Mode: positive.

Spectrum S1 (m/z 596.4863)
55.055[30.6] C4H7+
73.065[100.0] C4H9O+
81.070[41.8] C6H9+
95.086[40.4] C7H11+
109.102[26.9] C8H13+
131.107[38.2] C7H15O2+
149.096[28.8] C10H13O+
151.112[38.2] C10H15O+
167.107[32.9] C10H15O2+
195.102[25.9] C11H15O3+
Identity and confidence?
C35H66NO6+; most likely C35H62O6 as [M+NH4]+. No structure assigned. This scan alone may not settle the call. It comes off at 383 s.

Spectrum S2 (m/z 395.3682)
57.070[35.7] C4H9+
69.070[27.4] C5H9+
71.086[36.3] C5H11+
81.070[71.0] C6H9+
95.086[39.3] C7H11+
133.101[32.8]
145.101[70.9] C11H13+
147.117[44.4] C11H15+
159.117[58.2] C12H15+
395.369[100.0] C29H47+ precursor
Best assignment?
C29H47+; most likely C29H50O2 as [M+H-2H2O]+. No structure assigned. It comes off at 384 s.

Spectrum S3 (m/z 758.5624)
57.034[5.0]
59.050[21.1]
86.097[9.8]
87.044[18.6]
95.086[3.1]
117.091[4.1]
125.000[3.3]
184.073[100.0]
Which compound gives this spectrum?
Low-mass fragments fit 87.044 C4H7O2+, 86.097 C5H12N+, 59.050 C3H7O+. It comes off at 384 s.

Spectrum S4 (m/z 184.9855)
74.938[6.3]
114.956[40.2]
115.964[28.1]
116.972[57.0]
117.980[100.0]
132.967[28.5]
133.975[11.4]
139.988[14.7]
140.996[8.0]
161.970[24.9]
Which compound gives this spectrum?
Likely inorganic or metal-containing ion. It comes off at 391 s.

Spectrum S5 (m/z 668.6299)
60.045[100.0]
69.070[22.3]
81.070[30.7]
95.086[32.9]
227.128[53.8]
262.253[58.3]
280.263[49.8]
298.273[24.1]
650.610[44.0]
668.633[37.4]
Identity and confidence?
Low-mass fragments fit 95.086 C7H11+, 81.070 C6H9+, 69.070 C5H9+, 60.045 C2H6NO+. Ranked ion formulas (unconfirmed): C40H82N3O4+ (94% of fragment height). It comes off at 392 s.

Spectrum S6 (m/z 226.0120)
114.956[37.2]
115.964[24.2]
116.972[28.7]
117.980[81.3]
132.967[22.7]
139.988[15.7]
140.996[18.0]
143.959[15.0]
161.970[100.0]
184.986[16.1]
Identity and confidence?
Likely inorganic or metal-containing ion. It comes off at 392 s.

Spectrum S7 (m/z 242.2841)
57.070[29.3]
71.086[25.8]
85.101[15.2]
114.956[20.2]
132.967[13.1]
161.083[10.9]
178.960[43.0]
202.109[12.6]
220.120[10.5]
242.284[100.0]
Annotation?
Ion formula C16H36N+; adduct and structure open. It comes off at 393 s.

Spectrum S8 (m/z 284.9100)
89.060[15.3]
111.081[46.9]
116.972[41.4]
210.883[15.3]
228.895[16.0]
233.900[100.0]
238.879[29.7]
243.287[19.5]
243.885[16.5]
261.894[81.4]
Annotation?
Likely inorganic or metal-containing ion. It comes off at 394 s.

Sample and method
Sample origin: Homo sapiens
Acquired on: Q Exactive
Extract: ethanol-water (9:1)
Clinical group: healthy
Material: anal region
Method: C18 positive ESI, Q Exactive
Data set: Amerindians UrbanizationGradient
